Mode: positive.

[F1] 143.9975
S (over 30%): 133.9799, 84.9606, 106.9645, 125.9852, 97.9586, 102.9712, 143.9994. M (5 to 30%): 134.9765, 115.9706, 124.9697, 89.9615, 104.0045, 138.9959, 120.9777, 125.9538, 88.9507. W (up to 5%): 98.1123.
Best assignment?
Likely inorganic or metal-containing ion. It comes off at 125 s.

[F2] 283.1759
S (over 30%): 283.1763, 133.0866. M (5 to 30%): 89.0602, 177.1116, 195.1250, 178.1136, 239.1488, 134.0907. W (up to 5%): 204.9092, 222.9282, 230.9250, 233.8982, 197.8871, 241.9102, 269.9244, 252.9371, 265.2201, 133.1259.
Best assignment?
Tentatively Hexaethylene glycol, OCCOCCOCCOCCOCCOCCO or a related isomer (C12H26O7, [M+H]+). A better scan would help confirm this. It comes off at 125 s.
Peak assignments: 283.1763: C12H27O7+ (precursor); 239.1488: C10H23O6+ (C2H4O lost); 195.1250: C8H19O5+ (C4H8O2 lost); 177.1116: C8H17O4+; 133.0866: C6H13O3+; 89.0602: C4H9O2+
Structure candidates for C12H26O7 [M+H]+, most likely first: Hexaethylene glycol, OCCOCCOCCOCCOCCOCCO (35%); something else (65%)

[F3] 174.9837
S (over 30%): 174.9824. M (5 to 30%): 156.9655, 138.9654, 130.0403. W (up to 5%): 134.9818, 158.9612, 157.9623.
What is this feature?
Likely inorganic or metal-containing ion. A better scan would help confirm this. It comes off at 128 s.

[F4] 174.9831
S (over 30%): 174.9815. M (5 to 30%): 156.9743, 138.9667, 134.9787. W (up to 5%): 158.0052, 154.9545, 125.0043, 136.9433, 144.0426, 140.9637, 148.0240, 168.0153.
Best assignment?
Likely inorganic or metal-containing ion. A better scan would help confirm this. It comes off at 129 s.

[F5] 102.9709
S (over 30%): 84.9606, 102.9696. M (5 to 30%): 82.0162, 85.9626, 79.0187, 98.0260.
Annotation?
Likely inorganic or metal-containing ion. A better scan would help confirm this. It comes off at 130 s.

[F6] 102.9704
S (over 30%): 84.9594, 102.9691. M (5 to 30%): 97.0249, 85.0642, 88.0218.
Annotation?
Likely inorganic or metal-containing ion. A better scan would help confirm this. It comes off at 131 s.

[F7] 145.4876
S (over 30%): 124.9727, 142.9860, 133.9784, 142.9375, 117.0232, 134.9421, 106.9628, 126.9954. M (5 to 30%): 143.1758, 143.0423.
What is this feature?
Likely inorganic or metal-containing ion. It comes off at 134 s.

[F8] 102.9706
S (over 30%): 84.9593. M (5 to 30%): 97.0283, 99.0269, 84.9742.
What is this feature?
Likely inorganic or metal-containing ion. A better scan would help confirm this. It comes off at 135 s.

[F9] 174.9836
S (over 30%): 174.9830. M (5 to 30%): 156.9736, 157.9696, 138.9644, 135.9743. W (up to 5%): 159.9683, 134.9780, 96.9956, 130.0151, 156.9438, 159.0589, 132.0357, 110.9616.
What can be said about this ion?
Likely inorganic or metal-containing ion. A better scan would help confirm this. It comes off at 135 s.

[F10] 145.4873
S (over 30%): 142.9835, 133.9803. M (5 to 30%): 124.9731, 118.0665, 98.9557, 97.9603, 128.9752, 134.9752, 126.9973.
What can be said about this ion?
Likely inorganic or metal-containing ion. It comes off at 136 s.

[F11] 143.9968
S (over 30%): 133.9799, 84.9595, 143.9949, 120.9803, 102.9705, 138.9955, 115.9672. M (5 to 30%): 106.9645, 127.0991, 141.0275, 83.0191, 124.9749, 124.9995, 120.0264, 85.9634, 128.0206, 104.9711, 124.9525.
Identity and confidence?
Likely inorganic or metal-containing ion. It comes off at 136 s.

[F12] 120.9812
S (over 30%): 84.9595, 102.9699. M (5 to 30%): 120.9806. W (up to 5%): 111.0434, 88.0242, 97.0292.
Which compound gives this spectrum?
Likely inorganic or metal-containing ion. A better scan would help confirm this. It comes off at 139 s.

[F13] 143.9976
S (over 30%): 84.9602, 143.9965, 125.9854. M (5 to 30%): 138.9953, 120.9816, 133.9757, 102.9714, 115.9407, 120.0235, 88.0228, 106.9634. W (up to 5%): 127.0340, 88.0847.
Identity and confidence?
Likely inorganic or metal-containing ion. It comes off at 141 s.

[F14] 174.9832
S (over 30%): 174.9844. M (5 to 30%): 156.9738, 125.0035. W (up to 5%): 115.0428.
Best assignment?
Likely inorganic or metal-containing ion. A better scan would help confirm this. It comes off at 144 s.

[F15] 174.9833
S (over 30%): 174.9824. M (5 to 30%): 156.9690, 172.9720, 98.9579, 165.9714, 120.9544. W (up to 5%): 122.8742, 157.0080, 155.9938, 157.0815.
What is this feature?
Likely inorganic or metal-containing ion. A better scan would help confirm this. It comes off at 145 s.

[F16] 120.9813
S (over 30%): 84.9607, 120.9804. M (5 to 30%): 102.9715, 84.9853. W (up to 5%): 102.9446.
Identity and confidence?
Likely inorganic or metal-containing ion. A better scan would help confirm this. It comes off at 147 s.

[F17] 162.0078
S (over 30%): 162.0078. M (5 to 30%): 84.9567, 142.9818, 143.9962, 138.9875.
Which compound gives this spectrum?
Likely inorganic or metal-containing ion. A better scan would help confirm this. It comes off at 147 s.

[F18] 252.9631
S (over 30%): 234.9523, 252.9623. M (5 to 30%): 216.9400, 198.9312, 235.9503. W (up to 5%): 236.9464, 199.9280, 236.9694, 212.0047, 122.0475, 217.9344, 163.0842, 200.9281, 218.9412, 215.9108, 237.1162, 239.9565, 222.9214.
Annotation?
Likely inorganic or metal-containing ion. It comes off at 150 s.

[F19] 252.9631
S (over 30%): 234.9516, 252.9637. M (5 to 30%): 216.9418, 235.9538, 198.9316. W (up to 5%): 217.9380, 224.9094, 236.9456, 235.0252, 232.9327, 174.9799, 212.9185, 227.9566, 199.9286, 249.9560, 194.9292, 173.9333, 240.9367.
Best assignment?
Likely inorganic or metal-containing ion. It comes off at 151 s.

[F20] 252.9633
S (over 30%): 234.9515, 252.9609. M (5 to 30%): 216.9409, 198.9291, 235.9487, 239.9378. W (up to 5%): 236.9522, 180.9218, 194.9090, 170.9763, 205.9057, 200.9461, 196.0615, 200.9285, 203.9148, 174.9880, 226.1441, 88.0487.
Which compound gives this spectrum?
Likely inorganic or metal-containing ion. It comes off at 154 s.

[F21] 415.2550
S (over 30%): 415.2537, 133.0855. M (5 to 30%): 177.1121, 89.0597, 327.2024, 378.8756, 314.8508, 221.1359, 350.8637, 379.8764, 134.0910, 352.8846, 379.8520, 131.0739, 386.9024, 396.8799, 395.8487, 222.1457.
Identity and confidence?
[M+H]+ of C18H38O10, probably Nonaethylene glycol, OCCOCCOCCOCCOCCOCCOCCOCCOCCO. It comes off at 157 s.

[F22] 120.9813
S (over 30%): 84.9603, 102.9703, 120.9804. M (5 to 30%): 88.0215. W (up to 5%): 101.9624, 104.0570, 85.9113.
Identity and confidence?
Likely inorganic or metal-containing ion. A better scan would help confirm this. It comes off at 158 s.

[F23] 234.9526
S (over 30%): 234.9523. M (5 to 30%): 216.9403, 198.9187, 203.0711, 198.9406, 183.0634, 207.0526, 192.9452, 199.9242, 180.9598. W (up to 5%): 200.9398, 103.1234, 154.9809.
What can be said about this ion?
Losses from the precursor: H2O to 216.9403. No formula scored well. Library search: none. It comes off at 161 s.

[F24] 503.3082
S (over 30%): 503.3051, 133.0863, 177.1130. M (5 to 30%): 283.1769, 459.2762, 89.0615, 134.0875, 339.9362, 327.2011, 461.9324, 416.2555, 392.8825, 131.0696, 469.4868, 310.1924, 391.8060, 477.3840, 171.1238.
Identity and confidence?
[M+H]+ of C22H46O12, probably undecaethylene glycol, OCCOCCOCCOCCOCCOCCOCCOCCOCCOCCOCCO. Likely class: Organooxygen compounds. It comes off at 168 s.
Peak assignments: 503.3051: C22H47O12+ (precursor); 459.2762: C20H43O11+ (C2H4O lost); 327.2011: C14H31O8+ (piece *OCCOCCOCCOCCOCCOCCOCCO); 283.1769: C12H27O7+ (piece *OCCOCCOCCOCCOCCOCCO); 177.1130: C8H17O4+ (piece *CCOCCOCCOCCO); 133.0863: C6H13O3+ (piece *CCOCCOCCO); 131.0696: C6H11O3+; 89.0615: C4H9O2+ (piece *CCOCCO)
Structure candidates for C22H46O12 [M+H]+, most likely first: undecaethylene glycol, OCCOCCOCCOCCOCCOCCOCCOCCOCCOCCOCCO (83%); something else (17%)

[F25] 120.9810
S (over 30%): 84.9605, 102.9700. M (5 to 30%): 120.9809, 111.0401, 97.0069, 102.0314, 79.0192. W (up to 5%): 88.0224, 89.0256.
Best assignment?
Likely inorganic or metal-containing ion. It comes off at 168 s.

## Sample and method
Organism: Homo sapiens
Mass spectrometer: maXis
Preparation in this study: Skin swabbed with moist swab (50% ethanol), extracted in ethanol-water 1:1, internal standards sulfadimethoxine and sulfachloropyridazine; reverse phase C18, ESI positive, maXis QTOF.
This injection: extract: ethanol-water 1:1; clinical group: healthy; material: facial skin swab; method: C18 reverse phase, ESI positive, maXis
Title: Shiseido skin samples
Tags: skin, beauty products
